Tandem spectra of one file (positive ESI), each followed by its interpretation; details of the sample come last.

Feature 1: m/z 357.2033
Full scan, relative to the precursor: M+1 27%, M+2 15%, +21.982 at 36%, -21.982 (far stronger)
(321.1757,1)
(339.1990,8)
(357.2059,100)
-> Tentative composition C20H30NaO4+. Another ion of the same compound would help confirm this. Eluted at 618 s. CE 32.

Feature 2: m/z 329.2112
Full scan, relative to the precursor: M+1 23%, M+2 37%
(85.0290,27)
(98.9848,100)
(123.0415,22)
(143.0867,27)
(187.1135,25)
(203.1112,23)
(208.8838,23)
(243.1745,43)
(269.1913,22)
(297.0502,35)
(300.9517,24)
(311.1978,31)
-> Ion formula C21H29O3+; adduct and structure open. Eluted at 655 s. CE 32.

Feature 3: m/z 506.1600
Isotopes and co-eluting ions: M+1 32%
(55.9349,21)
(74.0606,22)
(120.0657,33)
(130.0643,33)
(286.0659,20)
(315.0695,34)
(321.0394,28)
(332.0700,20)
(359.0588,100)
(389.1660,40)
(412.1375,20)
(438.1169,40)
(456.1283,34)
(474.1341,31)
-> Precursor loses CH4O to 474.1341. Low-mass fragments fit 120.0657 C4H10NO3+, 74.0606 C3H8NO+. Eluted at 635 s. CE 32.

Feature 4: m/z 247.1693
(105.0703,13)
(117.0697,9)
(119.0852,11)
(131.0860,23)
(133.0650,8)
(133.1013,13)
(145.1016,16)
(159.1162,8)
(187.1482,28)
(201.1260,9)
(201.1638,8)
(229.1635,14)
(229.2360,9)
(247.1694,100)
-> Precursor loses C2H4O2 to 187.1482. Low-mass fragments fit 145.1016 C11H13+, 133.1013 C10H13+, 131.0860 C10H11+, 119.0852 C9H11+, 117.0697 C9H9+, 105.0703 C8H9+. The spectrum may be mixed. Eluted at 637 s. CE 32.

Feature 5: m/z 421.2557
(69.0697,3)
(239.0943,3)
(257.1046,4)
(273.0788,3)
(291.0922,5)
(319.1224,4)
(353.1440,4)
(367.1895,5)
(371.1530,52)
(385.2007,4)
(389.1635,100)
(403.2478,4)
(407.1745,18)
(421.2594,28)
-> Tentative composition C22H38NaO6+. This scan alone may not settle the call. Much of the strong signal is not assigned to this ion. The spectrum may be mixed. Eluted at 627 s. CE 32.

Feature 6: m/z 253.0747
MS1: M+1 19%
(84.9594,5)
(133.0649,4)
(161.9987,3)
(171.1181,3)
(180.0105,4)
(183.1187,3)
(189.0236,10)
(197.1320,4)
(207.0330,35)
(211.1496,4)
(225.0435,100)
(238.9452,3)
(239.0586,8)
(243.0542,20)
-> Likely siloxane background ion. Confidence 0.95. Eluted at 646 s. CE 32.

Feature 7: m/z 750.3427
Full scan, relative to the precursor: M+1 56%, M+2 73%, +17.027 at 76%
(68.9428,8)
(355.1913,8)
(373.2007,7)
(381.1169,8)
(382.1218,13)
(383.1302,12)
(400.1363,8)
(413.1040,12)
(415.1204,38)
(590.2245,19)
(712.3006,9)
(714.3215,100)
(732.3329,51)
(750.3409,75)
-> Precursor loses H2O to 732.3329, 2 H2O to 714.3215. Tentative formulas, best first: C34H53N3NaO14+ (score 0.48, explains 76%). Eluted at 625 s. CE 32.

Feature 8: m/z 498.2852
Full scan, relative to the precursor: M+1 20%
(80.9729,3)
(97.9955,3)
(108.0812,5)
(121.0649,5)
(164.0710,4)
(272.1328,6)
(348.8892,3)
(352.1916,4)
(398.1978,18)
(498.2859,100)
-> Ion formula C29H40NO6+; adduct and structure open. This scan alone may not settle the call. Confidence 0.96. Eluted at 644 s. CE 32.
Peaks: 498.2859 = C29H40NO6+ (precursor) | 398.1978 = C23H28NO5+ (C6H12O lost) | 352.1916 = C22H26NO3+ (C7H14O3 lost) | 164.0710 = C9H10NO2+ | 121.0649 = C8H9O+ | 108.0812 = C7H10N+

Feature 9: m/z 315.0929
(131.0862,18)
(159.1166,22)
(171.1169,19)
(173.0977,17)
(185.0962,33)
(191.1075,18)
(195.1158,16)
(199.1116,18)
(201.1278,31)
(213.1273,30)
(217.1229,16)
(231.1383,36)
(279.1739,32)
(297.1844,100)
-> No confident match or formula. The spectrum may be mixed. Eluted at 625 s. CE 32.

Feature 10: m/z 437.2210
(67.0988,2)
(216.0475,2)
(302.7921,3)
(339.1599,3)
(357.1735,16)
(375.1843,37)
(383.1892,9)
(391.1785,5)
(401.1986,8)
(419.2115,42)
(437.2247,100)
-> Precursor loses H2O to 419.2115, C2H6O to 391.1785, 3 H2O to 383.1892. Eluted at 662 s. CE 32.

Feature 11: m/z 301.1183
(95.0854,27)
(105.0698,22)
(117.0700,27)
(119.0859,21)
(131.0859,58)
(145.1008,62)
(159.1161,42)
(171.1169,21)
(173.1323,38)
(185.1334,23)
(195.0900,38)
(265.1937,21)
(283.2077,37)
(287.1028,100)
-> Tentative composition C16H17N2O4+. The call may need more than this one scan. Confidence 0.67. The spectrum may be mixed. Eluted at 619 s. CE 32.
Peaks: 287.1028 = C15H15N2O4+ (CH2 lost) | 195.0900 = C10H13NO3+• | 185.1334 = C14H17+ (C2N2O4 lost) | 173.1323 = C13H17+ (C3N2O4 lost) | 171.1169 = C13H15+ (C3H2N2O4 lost) | 159.1161 = C12H15+ (C4H2N2O4 lost) | 145.1008 = C11H13+ (C5H4N2O4 lost) | 131.0859 = C10H11+ (C6H6N2O4 lost) | 119.0859 = C9H11+ (C7H6N2O4 lost) | 117.0700 = C9H9+ (C7H8N2O4 lost) | 105.0698 = C8H9+ (C8H8N2O4 lost) | 95.0854 = C7H11+

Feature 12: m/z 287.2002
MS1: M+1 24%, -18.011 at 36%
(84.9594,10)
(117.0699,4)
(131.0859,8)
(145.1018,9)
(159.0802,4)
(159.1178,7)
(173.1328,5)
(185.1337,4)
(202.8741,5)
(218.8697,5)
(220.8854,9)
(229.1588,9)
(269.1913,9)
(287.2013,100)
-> Ion formula C19H27O2+; adduct and structure open. Eluted at 663 s. CE 32.

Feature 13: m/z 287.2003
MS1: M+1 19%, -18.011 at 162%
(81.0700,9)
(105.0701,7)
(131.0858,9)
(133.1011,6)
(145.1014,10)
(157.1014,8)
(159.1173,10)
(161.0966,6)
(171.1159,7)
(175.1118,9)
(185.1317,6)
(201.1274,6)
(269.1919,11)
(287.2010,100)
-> Ion formula C19H27O2+; adduct and structure open. Confidence 0.99. Eluted at 623 s. CE 32.
Peaks: 287.2010 = C19H27O2+ (precursor) | 201.1274 = C14H17O+ (C5H10O lost) | 185.1317 = C14H17+ (C5H10O2 lost) | 175.1118 = C12H15O+ (C7H12O lost) | 161.0966 = C11H13O+ (C8H14O lost) | 159.1173 = C12H15+ (C7H12O2 lost) | 157.1014 = C12H13+ (C7H14O2 lost) | 145.1014 = C11H13+ (C8H14O2 lost) | 133.1011 = C10H13+ (C9H14O2 lost) | 131.0858 = C10H11+ (C9H16O2 lost) | 105.0701 = C8H9+ (C11H18O2 lost) | 81.0700 = C6H9+

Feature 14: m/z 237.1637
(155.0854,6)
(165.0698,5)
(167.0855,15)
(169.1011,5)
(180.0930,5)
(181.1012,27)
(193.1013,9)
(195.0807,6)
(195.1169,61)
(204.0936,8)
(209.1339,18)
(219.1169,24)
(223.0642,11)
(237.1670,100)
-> Precursor loses C3H6 to 195.1169, C4H8 to 181.1012. Low-mass fragments fit 169.1011 C13H13+, 155.0854 C12H11+. The spectrum may be mixed. Eluted at 624 s. CE 32.

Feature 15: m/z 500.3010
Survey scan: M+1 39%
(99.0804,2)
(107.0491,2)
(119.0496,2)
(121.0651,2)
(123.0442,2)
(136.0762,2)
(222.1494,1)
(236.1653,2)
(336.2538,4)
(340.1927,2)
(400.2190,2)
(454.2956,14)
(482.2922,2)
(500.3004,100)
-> Ion C29H42NO6+, likely [M+H]+ of C29H41NO6; structure open. This scan alone may not settle the call. Confidence 0.89. Eluted at 641 s. CE 32.
Peaks: 500.3004 = C29H42NO6+ (precursor) | 482.2922 = C29H40NO5+ (H2O lost) | 454.2956 = C28H40NO4+ (CH2O2 lost) | 336.2538 = C20H34NO3+ (C9H8O3 lost) | 236.1653 = C14H22NO2+ | 222.1494 = C13H20NO2+ | 136.0762 = C8H10NO+ | 123.0442 = C7H7O2+ | 121.0651 = C8H9O+ | 119.0496 = C8H7O+ | 107.0491 = C7H7O+ | 99.0804 = C6H11O+

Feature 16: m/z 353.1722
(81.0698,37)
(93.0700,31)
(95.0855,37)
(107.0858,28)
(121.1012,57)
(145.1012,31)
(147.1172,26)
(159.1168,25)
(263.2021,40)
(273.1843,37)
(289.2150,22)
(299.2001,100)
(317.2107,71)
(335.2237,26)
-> Tentative composition C20H26NaO4+. Another ion of the same compound would help confirm this. Confidence 0.89. The spectrum may be mixed. Eluted at 615 s. CE 32.
Peaks: 273.1843 = C18H25O2+ (C2HNaO2 lost) | 159.1168 = C12H15+ (C8H11NaO4 lost) | 147.1172 = C11H15+ | 145.1012 = C11H13+ | 121.1012 = C9H13+ | 107.0858 = C8H11+ | 95.0855 = C7H11+ | 93.0700 = C7H9+ | 81.0698 = C6H9+

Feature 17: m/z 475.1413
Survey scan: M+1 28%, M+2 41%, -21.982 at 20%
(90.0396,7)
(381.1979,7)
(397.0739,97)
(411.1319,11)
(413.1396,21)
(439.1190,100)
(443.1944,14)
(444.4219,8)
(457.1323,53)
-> Precursor loses H2O to 457.1323. Tentative formulas, best first: C23H24N4NaO4S+ (score 0.34, explains 75%). Eluted at 635 s. CE 32.

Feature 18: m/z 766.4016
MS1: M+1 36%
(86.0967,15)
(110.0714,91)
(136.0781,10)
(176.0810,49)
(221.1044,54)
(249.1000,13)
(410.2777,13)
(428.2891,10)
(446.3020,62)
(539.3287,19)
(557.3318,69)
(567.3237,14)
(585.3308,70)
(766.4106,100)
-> Low-mass fragments fit 110.0714 C5H8N3+, 86.0967 C5H12N+. Commonly read as 110.0714 (histidine immonium), 86.0967 (leucine or isoleucine immonium), though other structures fit. Eluted at 615 s. CE 32.

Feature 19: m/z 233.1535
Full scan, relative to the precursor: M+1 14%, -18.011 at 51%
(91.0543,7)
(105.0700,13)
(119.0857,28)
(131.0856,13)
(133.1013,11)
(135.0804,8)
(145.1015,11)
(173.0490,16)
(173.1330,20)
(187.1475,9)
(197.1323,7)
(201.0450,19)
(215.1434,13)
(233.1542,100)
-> Tentative composition C15H21O2+. Confidence 0.81. Eluted at 639 s. CE 32.
Peaks: 233.1542 = C15H21O2+ (precursor) | 215.1434 = C15H19O+ (H2O lost) | 197.1323 = C15H17+ (2 H2O lost) | 187.1475 = C14H19+ (CH2O2 lost) | 173.1330 = C13H17+ (C2H4O2 lost) | 145.1015 = C11H13+ (C4H8O2 lost) | 135.0804 = C9H11O+ (C6H10O lost) | 133.1013 = C10H13+ (C5H8O2 lost) | 131.0856 = C10H11+ (C5H10O2 lost) | 119.0857 = C9H11+ (C6H10O2 lost) | 105.0700 = C8H9+ (C7H12O2 lost) | 91.0543 = C7H7+ (C8H14O2 lost)

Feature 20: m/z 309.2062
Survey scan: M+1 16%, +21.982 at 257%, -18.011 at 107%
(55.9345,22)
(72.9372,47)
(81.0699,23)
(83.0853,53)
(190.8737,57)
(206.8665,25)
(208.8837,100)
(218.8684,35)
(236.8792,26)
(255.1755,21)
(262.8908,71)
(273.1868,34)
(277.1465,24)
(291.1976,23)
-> Precursor loses 3 H2O to 255.1755. Low-mass fragments fit 83.0853 C6H11+, 81.0699 C6H9+. Eluted at 637 s. CE 32.

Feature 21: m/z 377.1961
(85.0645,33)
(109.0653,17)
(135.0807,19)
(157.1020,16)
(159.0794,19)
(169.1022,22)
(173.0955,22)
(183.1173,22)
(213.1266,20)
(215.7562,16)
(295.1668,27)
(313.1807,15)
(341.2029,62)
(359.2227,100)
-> Tentative composition C21H29O6+. The spectrum may be mixed. Eluted at 629 s. CE 32.

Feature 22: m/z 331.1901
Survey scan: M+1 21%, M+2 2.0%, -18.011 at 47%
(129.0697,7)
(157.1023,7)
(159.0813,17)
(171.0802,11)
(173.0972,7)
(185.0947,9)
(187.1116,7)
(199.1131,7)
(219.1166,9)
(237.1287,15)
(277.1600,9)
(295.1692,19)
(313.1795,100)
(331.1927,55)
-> Precursor loses H2O to 313.1795, 2 H2O to 295.1692. Tentative formulas, best first: C20H27O4+ (score 0.95, explains 60%). Top candidate: [M+H]+ of C20H26O4. If C20H27O4+: main product ions: 313.1795 C20H25O3+, 295.1692 C20H23O2+, 277.1600 C20H21O+, 219.1166 C17H15+, 187.1116 C13H15O+, 173.0972 C12H13O+, 171.0802 C12H11O+, 159.0813 C11H11O+, 129.0697 C10H9+. Eluted at 615 s. CE 32.

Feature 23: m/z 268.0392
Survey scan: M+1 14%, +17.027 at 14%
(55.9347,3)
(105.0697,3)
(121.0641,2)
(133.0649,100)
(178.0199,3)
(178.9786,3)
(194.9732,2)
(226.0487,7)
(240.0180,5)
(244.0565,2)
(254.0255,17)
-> Tentative formulas, best first: C10H10N3O4S+ (score 0.27, explains 58%). Eluted at 647 s. CE 32.

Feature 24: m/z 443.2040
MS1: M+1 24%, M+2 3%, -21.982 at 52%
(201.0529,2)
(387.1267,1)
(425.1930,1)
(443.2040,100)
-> Tentative composition C23H32NaO7+. This scan alone may not settle the call. Confidence 0.72. Eluted at 633 s. CE 32.
Peaks: 443.2040 = C23H32NaO7+ (precursor) | 425.1930 = C23H30NaO6+ (H2O lost) | 201.0529 = C10H10NaO3+

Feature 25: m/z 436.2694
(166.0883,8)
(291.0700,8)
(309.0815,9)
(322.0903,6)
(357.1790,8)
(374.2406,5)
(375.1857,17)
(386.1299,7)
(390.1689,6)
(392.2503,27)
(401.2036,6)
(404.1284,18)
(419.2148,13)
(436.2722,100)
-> Ion formula C24H38NO6+; adduct and structure open. This scan alone may not settle the call. The spectrum may be mixed. Eluted at 629 s. CE 32.

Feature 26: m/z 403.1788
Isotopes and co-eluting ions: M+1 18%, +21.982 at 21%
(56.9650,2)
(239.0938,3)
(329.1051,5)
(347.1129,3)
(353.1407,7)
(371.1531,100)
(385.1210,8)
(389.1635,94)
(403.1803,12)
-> Precursor loses CH4O to 371.1531. Tentative formulas, best first: C19H31O7S+ (score 0.21, explains 60%). Eluted at 626 s. CE 32.

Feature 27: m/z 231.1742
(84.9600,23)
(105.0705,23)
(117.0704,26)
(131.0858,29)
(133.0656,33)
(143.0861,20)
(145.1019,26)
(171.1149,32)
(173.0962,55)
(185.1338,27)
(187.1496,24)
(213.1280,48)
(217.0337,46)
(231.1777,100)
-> Low-mass fragments fit 143.0861 C11H11+, 131.0858 C10H11+, 117.0704 C9H9+, 105.0705 C8H9+. The spectrum may be mixed. Eluted at 657 s. CE 32.

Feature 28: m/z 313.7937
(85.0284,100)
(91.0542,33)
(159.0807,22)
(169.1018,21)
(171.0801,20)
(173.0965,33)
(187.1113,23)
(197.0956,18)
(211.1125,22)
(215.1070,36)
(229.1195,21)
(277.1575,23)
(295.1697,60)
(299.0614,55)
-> Low-mass fragments fit 91.0542 C7H7+, 85.0284 C4H5O2+. Commonly read as 91.0542 (benzyl or tropylium), though other structures fit. The spectrum may be mixed. Eluted at 625 s. CE 32.

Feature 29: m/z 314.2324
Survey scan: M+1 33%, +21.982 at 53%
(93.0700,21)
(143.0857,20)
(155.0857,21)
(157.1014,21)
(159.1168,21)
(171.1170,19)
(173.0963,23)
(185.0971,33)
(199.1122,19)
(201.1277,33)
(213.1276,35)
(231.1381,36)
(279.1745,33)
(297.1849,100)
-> Ion formula C17H32NO4+; adduct and structure open. Class: Fatty Acyls. This scan alone may not settle the call. Confidence 0.96. Eluted at 622 s. CE 32.
Peaks: 201.1277 = C14H17O+ (C3H15NO3 lost) | 171.1170 = C13H15+ (C4H17NO4 lost) | 159.1168 = C12H15+ (C5H17NO4 lost) | 157.1014 = C12H13+ (C5H19NO4 lost) | 155.0857 = C12H11+ (C5H21NO4 lost) | 143.0857 = C11H11+ (C6H21NO4 lost) | 93.0700 = C7H9+

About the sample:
Organism: Homo sapiens
Mass spectrometer: Thermo Q Exactive HF-X Orbitrap
Study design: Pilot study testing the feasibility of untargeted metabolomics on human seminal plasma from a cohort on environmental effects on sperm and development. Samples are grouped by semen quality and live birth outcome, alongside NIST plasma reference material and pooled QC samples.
Clinical group: normal semen quality
Birth outcome: Live birth
Material: seminal plasma
This injection: chromatography: Reversed phase; Acquity UPLC HSS T3 C18 (100 x 2.1mm, 1.8um); seminal quality: NSQ
Study: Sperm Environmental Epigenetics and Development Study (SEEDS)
